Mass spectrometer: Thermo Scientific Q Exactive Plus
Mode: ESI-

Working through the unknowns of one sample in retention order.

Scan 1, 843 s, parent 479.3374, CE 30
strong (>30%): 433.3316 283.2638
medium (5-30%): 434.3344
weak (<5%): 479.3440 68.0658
Neutral losses: CH2O2 to 433.3316. Ion formula probably C28H47O6-. Estimated probability 0.83.

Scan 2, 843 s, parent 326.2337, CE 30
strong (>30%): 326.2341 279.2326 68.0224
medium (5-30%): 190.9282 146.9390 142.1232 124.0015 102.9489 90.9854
Ion C18H32NO4-, likely [M-H]- of C18H33NO4; structure open.

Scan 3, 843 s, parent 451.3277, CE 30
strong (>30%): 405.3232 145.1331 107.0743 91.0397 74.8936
Ion formula probably C23H47O8-. This scan alone may not settle the call. Some main peaks are unassigned, so the spectrum may be mixed.

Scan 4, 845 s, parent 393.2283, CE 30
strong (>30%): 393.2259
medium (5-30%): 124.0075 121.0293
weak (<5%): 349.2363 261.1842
Ion formula probably C22H33O6-. Estimated probability 0.83.

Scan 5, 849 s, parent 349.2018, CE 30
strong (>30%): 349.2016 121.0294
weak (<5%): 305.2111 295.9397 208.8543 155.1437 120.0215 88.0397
Neutral losses: CO2 to 305.2111. Ion C20H29O5-, likely [M-H]- of C20H30O5; structure open. Likely class: Benzene and substituted derivatives. Estimated probability 0.80.
Chance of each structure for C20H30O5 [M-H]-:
  CCCCCCCCCCOCCOC(=O)c1ccc(C(=O)O)cc1 (in silico), p=0.14
  something else, p=0.86

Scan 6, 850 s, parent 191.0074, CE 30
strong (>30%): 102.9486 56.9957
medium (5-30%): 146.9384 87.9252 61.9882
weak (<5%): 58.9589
Ion formula probably C6H4N2NaO4-. This ion alone may not settle the call. Some main peaks are unassigned, so the spectrum may be mixed.

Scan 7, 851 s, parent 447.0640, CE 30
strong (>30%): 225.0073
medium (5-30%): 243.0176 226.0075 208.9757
Ranked ion formulas (unconfirmed): C17H20ClN2O8S- (score 0.27, explains 100%).

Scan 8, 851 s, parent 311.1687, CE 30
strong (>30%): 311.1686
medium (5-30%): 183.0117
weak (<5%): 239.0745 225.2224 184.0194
Main product ions: 239.0745 C12H15O3S-, 183.0117 C8H7O3S-. Ion C17H27O3S-, likely [M-H]- of C17H28O3S; structure open. Likely class: Benzene and substituted derivatives. Estimated probability 0.88.
Chance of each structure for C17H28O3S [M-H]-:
  C11-LAS, CCCCCCC(CCCC)c1ccc(S(=O)(=O)O)cc1, p=0.30
  4-undecan-3-ylbenzenesulfonic acid, CCCCCCCCC(CC)c1ccc(S(=O)(=O)O)cc1, p=0.17
  4-undecylbenzenesulfonic acid, CCCCCCCCCCCc1ccc(S(=O)(=O)O)cc1, p=0.11
  4-undecan-2-ylbenzenesulfonic acid, CCCCCCCCCC(C)c1ccc(S(=O)(=O)O)cc1, p=0.04
  something else, p=0.38

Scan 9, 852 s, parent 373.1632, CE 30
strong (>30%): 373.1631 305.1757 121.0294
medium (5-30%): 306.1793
Ion C19H26NaO6-, likely [M-H+HCOONa]- of C18H26O4; structure open. Likely class: Benzene and substituted derivatives. This ion alone may not settle the call. Estimated probability 0.90.

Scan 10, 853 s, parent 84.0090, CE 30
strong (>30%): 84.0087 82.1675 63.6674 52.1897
Ion formula probably C3H2NO2-. May be an in-source fragment. Some main peaks are unassigned, so the spectrum may be mixed.

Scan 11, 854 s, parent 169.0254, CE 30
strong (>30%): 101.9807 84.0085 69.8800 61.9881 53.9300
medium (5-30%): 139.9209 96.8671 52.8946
Ion formula probably C6H5N2O4-. Some main peaks are unassigned, so the spectrum may be mixed.

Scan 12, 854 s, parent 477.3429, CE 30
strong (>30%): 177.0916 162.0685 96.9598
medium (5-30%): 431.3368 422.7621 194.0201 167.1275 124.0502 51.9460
Neutral losses: CH2O2 to 431.3368. Ion formula probably C25H49O8-. This scan alone may not settle the call. Estimated probability 0.72.

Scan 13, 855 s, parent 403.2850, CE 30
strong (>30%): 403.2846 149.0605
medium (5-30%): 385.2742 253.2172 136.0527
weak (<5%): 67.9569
Neutral losses: H2O to 385.2742. Tentatively 11'-Carboxy-gamma-chromanol, Cc1c(O)cc2c(c1C)OC(C)(CCCC(C)CCCC(C)CCC(=O)O)CC2 or a related isomer (C25H40O4, [M-H]-). Likely class: Prenol lipids. Estimated probability 0.67.
Chance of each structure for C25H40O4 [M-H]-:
  11'-Carboxy-gamma-chromanol, Cc1c(O)cc2c(c1C)OC(C)(CCCC(C)CCCC(C)CCC(=O)O)CC2, p=0.67
  Cc1cc(O)c(C)c2c1OC(C)(CCCC(C)CCCC(C)CCC(=O)O)CC2 (in silico), p=0.03
  something else, p=0.30

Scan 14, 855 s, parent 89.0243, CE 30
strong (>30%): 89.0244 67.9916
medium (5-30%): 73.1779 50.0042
Ion formula C3H5O3-; adduct and structure open. This scan alone may not settle the call.

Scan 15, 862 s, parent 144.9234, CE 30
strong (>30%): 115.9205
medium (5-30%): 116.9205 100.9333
Reads as iron adduct ion (FeC2HO4-). This scan alone may not settle the call. Estimated probability 0.94.

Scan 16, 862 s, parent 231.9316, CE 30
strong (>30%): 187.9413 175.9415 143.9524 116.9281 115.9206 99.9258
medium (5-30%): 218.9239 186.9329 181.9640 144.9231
Likely inorganic or metal-containing ion. Estimated probability 0.80.

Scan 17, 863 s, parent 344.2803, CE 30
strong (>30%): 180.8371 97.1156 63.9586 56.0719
Ion formula probably C19H38NO4-. Some main peaks are unassigned, so the spectrum may be mixed.

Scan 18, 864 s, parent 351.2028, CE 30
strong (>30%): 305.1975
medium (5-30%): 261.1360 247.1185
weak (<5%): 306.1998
Neutral losses: CH2O2 to 305.1975. Ranked ion formulas (unconfirmed): C16H31O8- (score 0.87, explains 58%).

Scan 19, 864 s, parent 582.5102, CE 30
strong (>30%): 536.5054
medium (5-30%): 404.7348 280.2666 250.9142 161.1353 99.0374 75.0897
Neutral losses: CH2O2 to 536.5054. Ion formula C35H68NO5-; adduct and structure open.
